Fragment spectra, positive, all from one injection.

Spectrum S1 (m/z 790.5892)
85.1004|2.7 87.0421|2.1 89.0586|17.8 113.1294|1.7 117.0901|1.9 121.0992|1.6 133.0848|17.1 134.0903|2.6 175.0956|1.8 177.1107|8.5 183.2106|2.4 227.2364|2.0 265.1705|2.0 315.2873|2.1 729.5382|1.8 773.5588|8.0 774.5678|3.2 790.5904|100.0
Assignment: Ion C39H84NO14+, likely [M+NH4]+ of C39H80O14; structure open. Class: Organooxygen compounds. Retention time: 6.8 min.
Structure candidates for C39H80O14 [M+NH4]+, most likely first: 37% CCCCCCCCCCCCCOCCOCCOCCOCCOCCOCCOCCOCCOCCOCCOCCOCCOCCO | 6% CC(C)CCCCCCCCCCOCCOCCOCCOCCOCCOCCOCCOCCOCCOCCOCCOCCOCCO | 57% none of these
Fragment ions: 85.1004: C6H13+ | 89.0586: C4H9O2+ | 117.0901: C6H13O2+ | 133.0848: C6H13O3+ | 175.0956: C8H15O4+ | 183.2106: C13H27+ | 227.2364: C15H31O+ | 315.2873: C19H39O3+ | 729.5382: C37H77O13+ | 773.5588: C39H81O14+ | 790.5904: precursor

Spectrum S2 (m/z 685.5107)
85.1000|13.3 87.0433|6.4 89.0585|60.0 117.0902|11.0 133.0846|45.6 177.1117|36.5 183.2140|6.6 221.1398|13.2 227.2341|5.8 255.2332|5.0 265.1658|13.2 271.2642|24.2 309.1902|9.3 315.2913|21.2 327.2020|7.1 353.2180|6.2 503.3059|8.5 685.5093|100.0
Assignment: Ion C35H73O12+, likely [M+H]+ of C35H72O12; structure open. Retention time: 6.8 min.
Structure candidates for C35H72O12 [M+H]+, most likely first: 32% CCCCCCCCCCCCCOCCOCCOCCOCCOCCOCCOCCOCCOCCOCCOCCO | 68% none of these
Fragment ions: 85.1000: C6H13+ | 87.0433: C4H7O2+ | 89.0585: C4H9O2+ | 117.0902: C6H13O2+ | 271.2642: C17H35O2+ | 309.1902: C14H29O7+ | 327.2020: C14H31O8+ | 353.2180: C16H33O8+ | 503.3059: C22H47O12+ | 685.5093: precursor

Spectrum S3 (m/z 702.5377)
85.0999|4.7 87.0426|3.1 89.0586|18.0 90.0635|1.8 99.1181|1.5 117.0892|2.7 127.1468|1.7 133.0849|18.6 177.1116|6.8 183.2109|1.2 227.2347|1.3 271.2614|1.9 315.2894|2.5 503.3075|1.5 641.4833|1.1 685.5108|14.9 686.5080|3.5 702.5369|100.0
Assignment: [M+NH4]+ of C35H72O12; a weak lead is CCCCCCCCCCCCCOCCOCCOCCOCCOCCOCCOCCOCCOCCOCCOCCO or something close to it. Retention time: 6.8 min.
Structure candidates for C35H72O12 [M+NH4]+, most likely first: 41% CCCCCCCCCCCCCOCCOCCOCCOCCOCCOCCOCCOCCOCCOCCOCCO | 7% CC(C)CCCCCCCCCCOCCOCCOCCOCCOCCOCCOCCOCCOCCOCCOCCO | 52% none of these
Fragment ions: 89.0586: C4H9O2+ | 133.0849: C6H13O3+ | 183.2109: C13H27+ | 271.2614: C17H35O2+ | 315.2894: C19H39O3+ | 503.3075: C22H47O12+ | 641.4833: C33H69O11+ | 685.5108: C35H73O12+ | 702.5369: precursor

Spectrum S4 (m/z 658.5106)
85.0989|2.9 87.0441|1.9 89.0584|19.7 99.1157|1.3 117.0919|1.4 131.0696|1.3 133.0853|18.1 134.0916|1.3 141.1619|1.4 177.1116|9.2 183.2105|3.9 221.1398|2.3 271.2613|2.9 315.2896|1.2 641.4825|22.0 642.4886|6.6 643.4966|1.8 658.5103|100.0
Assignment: [M+NH4]+ of C33H68O11; a weak lead is C13-Alcohol-10-ethoxylate, CCCCCCCCCCCCCOCCOCCOCCOCCOCCOCCOCCOCCOCCOCCO or something close to it. Retention time: 6.8 min.
Structure candidates for C33H68O11 [M+NH4]+, most likely first: 40% C13-Alcohol-10-ethoxylate, CCCCCCCCCCCCCOCCOCCOCCOCCOCCOCCOCCOCCOCCOCCO | 7% CC(C)CCCCCCCCCCOCCOCCOCCOCCOCCOCCOCCOCCOCCOCCO | 53% none of these
Fragment ions: 87.0441: C4H7O2+ | 99.1157: C7H15+ | 131.0696: C6H11O3+ | 133.0853: C6H13O3+ | 183.2105: C13H27+ | 221.1398: C13H19NO2+• | 271.2613: C17H35O2+ | 315.2896: C19H39O3+ | 641.4825: C33H69O11+ | 658.5103: precursor

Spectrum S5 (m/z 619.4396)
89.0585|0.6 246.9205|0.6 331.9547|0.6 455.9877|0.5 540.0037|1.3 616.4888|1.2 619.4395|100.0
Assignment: Composition C31H64NaO10+; not identified further. Another ion of the same compound would help confirm this. Retention time: 6.9 min.

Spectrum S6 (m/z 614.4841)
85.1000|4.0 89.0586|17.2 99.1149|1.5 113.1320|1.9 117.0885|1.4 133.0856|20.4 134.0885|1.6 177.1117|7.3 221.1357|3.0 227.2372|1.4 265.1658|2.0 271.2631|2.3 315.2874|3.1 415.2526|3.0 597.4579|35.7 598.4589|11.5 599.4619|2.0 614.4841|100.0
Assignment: [M+NH4]+ of C31H64O10; a weak lead is CCCCCCCCCCCCCOCCOCCOCCOCCOCCOCCOCCOCCOCCO or something close to it. Retention time: 6.9 min.
Structure candidates for C31H64O10 [M+NH4]+, most likely first: 37% CCCCCCCCCCCCCOCCOCCOCCOCCOCCOCCOCCOCCOCCO | 6% CC(C)CCCCCCCCCCOCCOCCOCCOCCOCCOCCOCCOCCOCCO | 4% CCCCCCCCCCC(C)COCCOCCOCCOCCOCCOCCOCCOCCOCCO | 53% none of these
Fragment ions: 85.1000: C6H13+ | 89.0586: C4H9O2+ | 113.1320: C8H17+ | 133.0856: C6H13O3+ | 271.2631: C17H35O2+ | 315.2874: C19H39O3+ | 415.2526: C18H39O10+ | 597.4579: C31H65O10+ | 614.4841: precursor

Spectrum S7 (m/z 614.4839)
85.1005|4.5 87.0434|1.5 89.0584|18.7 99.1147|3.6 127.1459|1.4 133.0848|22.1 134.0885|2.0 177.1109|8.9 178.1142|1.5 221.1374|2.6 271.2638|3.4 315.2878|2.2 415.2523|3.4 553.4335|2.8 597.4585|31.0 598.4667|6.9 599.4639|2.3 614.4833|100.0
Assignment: [M+NH4]+ of C31H64O10; a weak lead is CCCCCCCCCCCCCOCCOCCOCCOCCOCCOCCOCCOCCOCCO or something close to it. Class: Organooxygen compounds. Retention time: 6.9 min.
Structure candidates for C31H64O10 [M+NH4]+, most likely first: 37% CCCCCCCCCCCCCOCCOCCOCCOCCOCCOCCOCCOCCOCCO | 6% CC(C)CCCCCCCCCCOCCOCCOCCOCCOCCOCCOCCOCCOCCO | 4% CCCCCCCCCCC(C)COCCOCCOCCOCCOCCOCCOCCOCCOCCO | 53% none of these
Fragment ions: 85.1005: C6H13+ | 87.0434: C4H7O2+ | 133.0848: C6H13O3+ | 221.1374: C10H21O5+ | 271.2638: C17H35O2+ | 315.2878: C19H39O3+ | 415.2523: C18H39O10+ | 553.4335: C29H61O9+ | 597.4585: C31H65O10+ | 614.4833: precursor

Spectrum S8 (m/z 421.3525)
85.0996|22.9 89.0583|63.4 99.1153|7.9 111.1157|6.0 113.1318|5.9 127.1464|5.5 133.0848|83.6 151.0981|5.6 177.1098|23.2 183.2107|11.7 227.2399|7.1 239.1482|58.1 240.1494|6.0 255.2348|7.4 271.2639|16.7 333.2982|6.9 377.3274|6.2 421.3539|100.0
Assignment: Ion C23H49O6+, likely [M+H]+ of C23H48O6; structure open. This scan alone may not settle the call. Retention time: 7.0 min.
Structure candidates for C23H48O6 [M+H]+, most likely first: 44% 2-[2-[2-[2-(2-tridecoxyethoxy)ethoxy]ethoxy]ethoxy]ethanol, CCCCCCCCCCCCCOCCOCCOCCOCCOCCO | 56% none of these
Fragment ions: 111.1157: C8H15+ | 113.1318: C8H17+ | 183.2107: C13H27+ | 239.1482: C10H23O6+ | 271.2639: C17H35O2+ | 333.2982: C19H41O4+ | 377.3274: C21H45O5+ | 421.3539: precursor

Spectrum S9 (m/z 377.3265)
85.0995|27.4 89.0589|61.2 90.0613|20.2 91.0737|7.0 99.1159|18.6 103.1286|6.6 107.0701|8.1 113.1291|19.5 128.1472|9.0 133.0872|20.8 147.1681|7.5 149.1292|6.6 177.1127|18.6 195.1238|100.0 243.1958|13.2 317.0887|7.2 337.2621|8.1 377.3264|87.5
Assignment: Composition C21H45O5+; not identified further. This scan alone may not settle the call. Retention time: 7.0 min.

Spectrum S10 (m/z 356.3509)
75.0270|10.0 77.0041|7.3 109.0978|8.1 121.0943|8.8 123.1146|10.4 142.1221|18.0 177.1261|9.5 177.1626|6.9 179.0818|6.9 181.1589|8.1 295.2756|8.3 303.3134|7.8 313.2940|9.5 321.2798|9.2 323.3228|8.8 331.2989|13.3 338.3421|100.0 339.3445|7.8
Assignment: Ion formula probably C22H46NO2+. Retention time: 7.1 min.
Fragment ions: 142.1221: C8H16NO+ | 177.1626: C13H21+ | 181.1589: C12H21O+ | 338.3421: C22H44NO+

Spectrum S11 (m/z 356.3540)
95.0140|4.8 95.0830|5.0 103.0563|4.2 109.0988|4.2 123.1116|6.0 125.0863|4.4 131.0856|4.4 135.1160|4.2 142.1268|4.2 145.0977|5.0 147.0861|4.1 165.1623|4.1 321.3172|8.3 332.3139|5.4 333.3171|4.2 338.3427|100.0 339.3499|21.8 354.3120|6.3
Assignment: Ion formula probably C22H46NO2+. Retention time: 7.1 min.
Fragment ions: 135.1160: C10H15+ | 338.3427: C22H44NO+

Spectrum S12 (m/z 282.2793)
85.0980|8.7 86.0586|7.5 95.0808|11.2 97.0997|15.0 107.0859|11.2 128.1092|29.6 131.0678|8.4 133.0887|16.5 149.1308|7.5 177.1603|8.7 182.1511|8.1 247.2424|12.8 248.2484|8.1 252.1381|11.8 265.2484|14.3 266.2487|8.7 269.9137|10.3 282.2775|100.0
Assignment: Composition C18H36NO+; not identified further. Retention time: 7.2 min.

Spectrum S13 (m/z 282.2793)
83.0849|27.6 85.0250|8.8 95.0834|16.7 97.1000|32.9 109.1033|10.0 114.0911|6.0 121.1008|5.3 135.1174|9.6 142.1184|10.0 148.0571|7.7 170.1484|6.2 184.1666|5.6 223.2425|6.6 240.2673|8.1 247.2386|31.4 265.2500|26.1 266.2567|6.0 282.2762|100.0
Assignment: Precursor loses C2H2O to 240.2673. Low-mass fragments fit 97.1000 C7H13+, 83.0849 C6H11+. Retention time: 7.2 min.

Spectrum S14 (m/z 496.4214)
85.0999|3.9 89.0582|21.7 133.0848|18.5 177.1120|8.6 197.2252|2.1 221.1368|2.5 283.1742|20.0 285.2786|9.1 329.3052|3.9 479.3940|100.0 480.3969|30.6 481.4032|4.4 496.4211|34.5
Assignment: [M+NH4]+ of C26H54O7; a weak lead is 3,6,9,12,15,18-Hexaoxadotriacontan-1-ol, CCCCCCCCCCCCCCOCCOCCOCCOCCOCCOCCO or something close to it. Retention time: 7.3 min.
Structure candidates for C26H54O7 [M+NH4]+, most likely first: 67% 3,6,9,12,15,18-Hexaoxadotriacontan-1-ol, CCCCCCCCCCCCCCOCCOCCOCCOCCOCCOCCO | 33% none of these
Fragment ions: 283.1742: C12H27O7+ | 479.3940: C26H55O7+ | 496.4211: precursor

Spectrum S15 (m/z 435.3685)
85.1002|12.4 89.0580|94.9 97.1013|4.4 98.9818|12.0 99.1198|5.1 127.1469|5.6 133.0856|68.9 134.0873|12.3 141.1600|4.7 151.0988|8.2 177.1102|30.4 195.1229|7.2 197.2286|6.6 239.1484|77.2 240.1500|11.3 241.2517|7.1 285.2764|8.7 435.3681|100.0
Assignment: Composition C24H51O6+; not identified further. This scan alone may not settle the call. Retention time: 7.3 min.

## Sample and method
Organism or sample type: Homo sapiens
MS platform: maXis
Study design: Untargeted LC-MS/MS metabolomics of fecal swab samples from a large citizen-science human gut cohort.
Material: feces
Extract: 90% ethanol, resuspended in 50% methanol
Clinical group: healthy
Data set: AmericanGut3K dataset
Tags: Fecal
Accession: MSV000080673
